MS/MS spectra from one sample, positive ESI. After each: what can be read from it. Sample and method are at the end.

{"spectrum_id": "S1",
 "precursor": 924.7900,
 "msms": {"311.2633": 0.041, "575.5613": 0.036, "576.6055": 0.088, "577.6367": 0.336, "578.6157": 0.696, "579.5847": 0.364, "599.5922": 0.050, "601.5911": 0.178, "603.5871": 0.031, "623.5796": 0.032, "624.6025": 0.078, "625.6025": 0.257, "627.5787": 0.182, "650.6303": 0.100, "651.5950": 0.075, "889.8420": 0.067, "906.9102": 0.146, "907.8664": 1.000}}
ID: Ion formula probably C59H104NO6+. The selected precursor is its M+2 isotope peak. Retention time: 27.3 min.

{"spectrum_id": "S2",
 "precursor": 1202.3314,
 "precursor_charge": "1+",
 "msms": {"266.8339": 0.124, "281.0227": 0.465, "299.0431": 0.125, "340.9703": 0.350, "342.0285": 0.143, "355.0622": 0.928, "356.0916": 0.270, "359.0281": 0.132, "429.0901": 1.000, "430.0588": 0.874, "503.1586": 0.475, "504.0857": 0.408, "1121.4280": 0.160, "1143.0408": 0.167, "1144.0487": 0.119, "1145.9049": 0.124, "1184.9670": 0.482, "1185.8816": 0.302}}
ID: Reads as siloxane background ion. A better scan would help confirm this. (p = 0.93). Retention time: 25.9 min.

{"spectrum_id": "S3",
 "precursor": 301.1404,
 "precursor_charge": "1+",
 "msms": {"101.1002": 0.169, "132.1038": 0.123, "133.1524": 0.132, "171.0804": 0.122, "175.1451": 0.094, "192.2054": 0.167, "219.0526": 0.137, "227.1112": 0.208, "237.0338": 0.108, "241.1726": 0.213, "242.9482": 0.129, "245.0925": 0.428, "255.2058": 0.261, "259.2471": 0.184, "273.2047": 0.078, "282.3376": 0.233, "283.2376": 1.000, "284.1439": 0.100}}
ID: Ion formula probably C16H22NaO4+. A better scan would help confirm this. Much of the strong signal is not assigned to this ion. Retention time: 26.0 min.

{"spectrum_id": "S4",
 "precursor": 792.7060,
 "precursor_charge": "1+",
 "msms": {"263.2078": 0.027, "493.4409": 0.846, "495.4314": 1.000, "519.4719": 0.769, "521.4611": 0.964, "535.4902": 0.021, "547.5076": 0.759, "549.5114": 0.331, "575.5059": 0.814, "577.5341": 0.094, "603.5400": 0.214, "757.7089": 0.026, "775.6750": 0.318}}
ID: Ion formula C49H94NO6+; adduct and structure open. Retention time: 26.6 min.

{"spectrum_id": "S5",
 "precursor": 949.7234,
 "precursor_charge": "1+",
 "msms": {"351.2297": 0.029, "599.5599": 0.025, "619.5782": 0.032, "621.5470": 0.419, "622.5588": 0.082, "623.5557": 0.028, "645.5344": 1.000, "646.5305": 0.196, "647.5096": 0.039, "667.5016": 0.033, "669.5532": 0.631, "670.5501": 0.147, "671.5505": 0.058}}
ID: Ion formula probably C61H98NaO6+. Retention time: 26.5 min.
Peaks: 670.5501 C41H75NaO5+•; 621.5470 C39H73O5+

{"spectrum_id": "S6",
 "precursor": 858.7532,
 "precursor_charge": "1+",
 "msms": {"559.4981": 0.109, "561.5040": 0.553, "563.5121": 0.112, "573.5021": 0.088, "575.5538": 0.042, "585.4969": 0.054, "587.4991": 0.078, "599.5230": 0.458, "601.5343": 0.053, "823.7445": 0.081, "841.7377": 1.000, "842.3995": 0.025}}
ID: Ion formula probably C54H100NO6+. A better scan would help confirm this. Retention time: 27.0 min.

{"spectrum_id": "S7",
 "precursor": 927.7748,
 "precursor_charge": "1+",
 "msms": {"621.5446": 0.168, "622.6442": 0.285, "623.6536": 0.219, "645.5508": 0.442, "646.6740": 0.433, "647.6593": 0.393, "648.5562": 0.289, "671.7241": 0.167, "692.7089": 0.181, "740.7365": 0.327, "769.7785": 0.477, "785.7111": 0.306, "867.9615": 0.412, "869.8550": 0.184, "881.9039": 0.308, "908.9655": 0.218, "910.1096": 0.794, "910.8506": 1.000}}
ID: Ion formula probably C57H103N2O7+. Another ion of the same compound would help confirm this. Retention time: 26.3 min.

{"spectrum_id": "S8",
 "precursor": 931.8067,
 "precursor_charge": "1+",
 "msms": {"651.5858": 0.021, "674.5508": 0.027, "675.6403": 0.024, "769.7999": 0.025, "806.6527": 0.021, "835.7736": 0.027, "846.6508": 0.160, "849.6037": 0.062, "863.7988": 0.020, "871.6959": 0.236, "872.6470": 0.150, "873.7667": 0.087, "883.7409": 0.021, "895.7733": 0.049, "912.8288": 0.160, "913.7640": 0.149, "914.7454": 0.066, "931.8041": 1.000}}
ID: Ion formula probably C57H107N2O7+. Another ion of the same compound would help confirm this. Retention time: 25.9 min.

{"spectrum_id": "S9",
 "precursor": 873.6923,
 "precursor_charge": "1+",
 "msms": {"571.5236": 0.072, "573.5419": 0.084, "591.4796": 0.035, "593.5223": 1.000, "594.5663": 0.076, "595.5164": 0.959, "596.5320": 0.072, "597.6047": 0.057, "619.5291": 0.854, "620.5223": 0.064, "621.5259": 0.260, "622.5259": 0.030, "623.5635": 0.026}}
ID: Ion formula C55H94NaO6+; adduct and structure open. A better scan would help confirm this. Retention time: 26.4 min.

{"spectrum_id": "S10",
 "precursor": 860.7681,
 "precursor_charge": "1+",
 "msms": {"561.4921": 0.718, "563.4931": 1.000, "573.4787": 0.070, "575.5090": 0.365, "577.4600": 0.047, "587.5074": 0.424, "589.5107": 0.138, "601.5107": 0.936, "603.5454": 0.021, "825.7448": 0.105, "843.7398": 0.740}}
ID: Ion formula C54H102NO6+; adduct and structure open. Retention time: 27.5 min.

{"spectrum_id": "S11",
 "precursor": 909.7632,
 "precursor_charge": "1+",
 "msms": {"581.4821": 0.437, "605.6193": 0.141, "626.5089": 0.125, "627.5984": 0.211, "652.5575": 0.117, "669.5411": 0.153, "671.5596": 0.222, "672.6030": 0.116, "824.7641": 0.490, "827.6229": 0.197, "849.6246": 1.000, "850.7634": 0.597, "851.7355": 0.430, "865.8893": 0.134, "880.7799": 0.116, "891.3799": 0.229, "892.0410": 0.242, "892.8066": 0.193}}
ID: Ion formula probably C57H101N2O6+. Another ion of the same compound would help confirm this. Retention time: 26.4 min.

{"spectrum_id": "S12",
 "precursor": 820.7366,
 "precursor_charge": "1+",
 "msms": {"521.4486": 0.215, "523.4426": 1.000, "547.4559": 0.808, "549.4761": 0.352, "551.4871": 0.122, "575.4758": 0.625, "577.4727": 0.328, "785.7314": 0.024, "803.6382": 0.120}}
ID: Ion formula C51H98NO6+; adduct and structure open. A better scan would help confirm this. Retention time: 27.3 min.

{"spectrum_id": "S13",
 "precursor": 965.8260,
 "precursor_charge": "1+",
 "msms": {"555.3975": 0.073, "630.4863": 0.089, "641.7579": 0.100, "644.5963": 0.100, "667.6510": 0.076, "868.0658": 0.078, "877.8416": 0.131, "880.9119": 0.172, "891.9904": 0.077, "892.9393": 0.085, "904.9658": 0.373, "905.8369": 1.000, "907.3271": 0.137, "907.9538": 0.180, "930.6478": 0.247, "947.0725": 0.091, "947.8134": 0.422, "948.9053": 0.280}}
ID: Ion formula probably C61H109N2O6+. Another ion of the same compound would help confirm this. Retention time: 27.5 min.

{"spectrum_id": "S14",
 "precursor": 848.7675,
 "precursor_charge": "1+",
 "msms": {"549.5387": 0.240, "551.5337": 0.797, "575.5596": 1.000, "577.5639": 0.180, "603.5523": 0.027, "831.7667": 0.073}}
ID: Ion formula probably C53H102NO6+. A better scan would help confirm this. Retention time: 27.8 min.

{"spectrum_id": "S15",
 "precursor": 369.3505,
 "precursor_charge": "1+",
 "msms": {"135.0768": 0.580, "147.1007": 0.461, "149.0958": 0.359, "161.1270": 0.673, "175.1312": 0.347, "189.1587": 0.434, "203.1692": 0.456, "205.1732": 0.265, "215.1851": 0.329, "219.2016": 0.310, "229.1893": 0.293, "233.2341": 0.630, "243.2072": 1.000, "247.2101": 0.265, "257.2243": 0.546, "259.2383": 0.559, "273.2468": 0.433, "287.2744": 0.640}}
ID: Ion formula probably C27H45+. A better scan would help confirm this. Much of the strong signal is not assigned to this ion. Retention time: 27.9 min.

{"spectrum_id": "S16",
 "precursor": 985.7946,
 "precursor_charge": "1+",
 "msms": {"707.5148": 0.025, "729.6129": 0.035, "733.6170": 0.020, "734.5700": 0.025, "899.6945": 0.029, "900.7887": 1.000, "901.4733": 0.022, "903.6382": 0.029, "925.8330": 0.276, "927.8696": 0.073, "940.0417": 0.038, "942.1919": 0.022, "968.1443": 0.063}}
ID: Ion formula probably C63H105N2O6+. Another ion of the same compound would help confirm this. Retention time: 26.5 min.

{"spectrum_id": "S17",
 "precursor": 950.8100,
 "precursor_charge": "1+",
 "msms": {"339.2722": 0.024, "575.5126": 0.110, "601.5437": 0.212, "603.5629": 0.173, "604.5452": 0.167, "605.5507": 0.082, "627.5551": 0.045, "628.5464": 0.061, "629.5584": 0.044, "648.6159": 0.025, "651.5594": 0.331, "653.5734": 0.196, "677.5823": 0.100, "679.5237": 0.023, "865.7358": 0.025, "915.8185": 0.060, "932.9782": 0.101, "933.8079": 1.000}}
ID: Ion formula probably C61H106NO6+. The selected precursor is its M+2 isotope peak. Retention time: 27.5 min.

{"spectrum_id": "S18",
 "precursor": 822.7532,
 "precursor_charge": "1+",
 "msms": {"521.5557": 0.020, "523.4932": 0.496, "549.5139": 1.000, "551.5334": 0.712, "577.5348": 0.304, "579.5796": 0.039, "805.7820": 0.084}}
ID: Ion formula probably C51H100NO6+. Retention time: 27.8 min.

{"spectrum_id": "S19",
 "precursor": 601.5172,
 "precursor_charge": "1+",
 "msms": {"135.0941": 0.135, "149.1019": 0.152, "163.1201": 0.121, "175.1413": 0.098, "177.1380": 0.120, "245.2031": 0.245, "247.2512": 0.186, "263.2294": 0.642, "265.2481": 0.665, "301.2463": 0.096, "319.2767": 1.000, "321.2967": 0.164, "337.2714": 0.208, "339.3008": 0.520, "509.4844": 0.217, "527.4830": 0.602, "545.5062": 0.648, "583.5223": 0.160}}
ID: Ion formula probably C39H69O4+. A better scan would help confirm this. Much of the strong signal is not assigned to this ion. Retention time: 27.7 min.

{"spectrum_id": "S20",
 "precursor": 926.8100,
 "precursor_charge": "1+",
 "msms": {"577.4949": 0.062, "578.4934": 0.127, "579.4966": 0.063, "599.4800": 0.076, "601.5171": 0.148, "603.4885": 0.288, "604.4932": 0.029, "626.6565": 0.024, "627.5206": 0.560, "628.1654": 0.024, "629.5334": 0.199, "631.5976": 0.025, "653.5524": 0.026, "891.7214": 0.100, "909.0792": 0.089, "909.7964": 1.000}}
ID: Ion formula probably C59H106NO6+. The selected precursor is its M+2 isotope peak. Retention time: 27.8 min.

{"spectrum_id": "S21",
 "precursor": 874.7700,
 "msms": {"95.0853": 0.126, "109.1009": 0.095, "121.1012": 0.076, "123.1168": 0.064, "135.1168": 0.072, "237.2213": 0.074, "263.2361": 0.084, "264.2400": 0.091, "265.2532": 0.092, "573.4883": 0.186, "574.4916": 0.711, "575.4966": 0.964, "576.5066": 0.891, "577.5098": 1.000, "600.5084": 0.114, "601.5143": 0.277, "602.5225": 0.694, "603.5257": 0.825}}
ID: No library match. No confident formula. Small ions: 135.1168 C10H15+, 123.1168 C9H15+, 121.1012 C9H13+, 109.1009 C8H13+, 95.0853 C7H11+. Retention time: 27.2 min.

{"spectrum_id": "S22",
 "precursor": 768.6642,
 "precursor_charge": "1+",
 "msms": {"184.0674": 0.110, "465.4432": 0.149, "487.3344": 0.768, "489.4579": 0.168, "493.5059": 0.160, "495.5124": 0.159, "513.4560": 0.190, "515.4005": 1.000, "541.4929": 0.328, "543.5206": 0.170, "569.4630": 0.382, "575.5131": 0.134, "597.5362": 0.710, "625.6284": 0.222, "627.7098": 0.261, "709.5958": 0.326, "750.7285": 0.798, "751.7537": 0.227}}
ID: Ion formula probably C53H86NO2+. A better scan would help confirm this. Retention time: 26.0 min.

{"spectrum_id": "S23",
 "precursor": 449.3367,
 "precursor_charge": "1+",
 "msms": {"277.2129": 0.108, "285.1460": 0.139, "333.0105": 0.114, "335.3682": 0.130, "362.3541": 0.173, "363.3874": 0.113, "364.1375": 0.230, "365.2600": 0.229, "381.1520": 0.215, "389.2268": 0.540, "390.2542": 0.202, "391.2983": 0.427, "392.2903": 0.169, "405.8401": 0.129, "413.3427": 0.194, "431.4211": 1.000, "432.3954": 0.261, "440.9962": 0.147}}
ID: Ion formula probably C26H45N2O4+. A better scan would help confirm this. Much of the strong signal is not assigned to this ion. Retention time: 25.7 min.

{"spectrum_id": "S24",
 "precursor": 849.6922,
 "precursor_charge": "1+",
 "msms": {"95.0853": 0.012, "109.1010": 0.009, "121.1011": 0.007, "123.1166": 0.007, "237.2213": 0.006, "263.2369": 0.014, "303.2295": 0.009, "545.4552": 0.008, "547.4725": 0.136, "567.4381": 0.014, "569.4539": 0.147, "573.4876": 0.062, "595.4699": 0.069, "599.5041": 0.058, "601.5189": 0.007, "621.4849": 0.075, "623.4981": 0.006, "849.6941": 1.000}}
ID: Ion formula probably C53H94NaO6+. Retention time: 26.7 min.
Peaks: 849.6941 precursor; 621.4849 C39H66NaO4+; 601.5189 C39H69O4+; 599.5041 C39H67O4+; 573.4876 C37H65O4+; 569.4539 C35H62NaO4+; 567.4381 C35H60NaO4+; 547.4725 C35H63O4+; 303.2295 C18H32NaO2+; 263.2369 C18H31O+; 237.2213 C16H29O+; 123.1166 C9H15+; 121.1011 C9H13+; 109.1010 C8H13+; 95.0853 C7H11+

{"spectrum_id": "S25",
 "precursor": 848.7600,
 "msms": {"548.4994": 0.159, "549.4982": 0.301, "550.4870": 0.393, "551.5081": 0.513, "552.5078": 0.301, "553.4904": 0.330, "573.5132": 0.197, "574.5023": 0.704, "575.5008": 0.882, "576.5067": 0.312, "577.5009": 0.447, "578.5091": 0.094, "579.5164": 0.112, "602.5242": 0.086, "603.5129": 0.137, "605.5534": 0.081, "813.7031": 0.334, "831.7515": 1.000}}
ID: Ion formula C53H100NO6+; adduct and structure open. The selected precursor is its M+2 isotope peak. Retention time: 27.4 min.

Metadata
Organism: Homo sapiens
Instrument: LTQ Velos ETD
Method: LC-MS/MS lipidomics positive mode
Clinical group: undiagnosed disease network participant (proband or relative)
Material: blood plasma
Project: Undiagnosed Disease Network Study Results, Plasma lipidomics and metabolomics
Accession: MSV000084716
